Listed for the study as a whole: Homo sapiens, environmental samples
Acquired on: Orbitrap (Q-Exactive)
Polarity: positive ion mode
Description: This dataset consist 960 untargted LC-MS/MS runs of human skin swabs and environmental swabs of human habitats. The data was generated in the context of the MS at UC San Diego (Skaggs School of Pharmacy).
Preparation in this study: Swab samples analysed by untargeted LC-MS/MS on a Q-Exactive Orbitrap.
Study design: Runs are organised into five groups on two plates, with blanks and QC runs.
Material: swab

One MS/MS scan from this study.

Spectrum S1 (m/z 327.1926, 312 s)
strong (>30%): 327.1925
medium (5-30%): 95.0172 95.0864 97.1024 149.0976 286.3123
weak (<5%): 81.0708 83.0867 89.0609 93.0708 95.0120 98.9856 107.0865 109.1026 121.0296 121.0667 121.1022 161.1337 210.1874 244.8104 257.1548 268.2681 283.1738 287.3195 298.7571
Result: Composition C19H28NaO3+; not identified further. This ion alone may not settle the call.
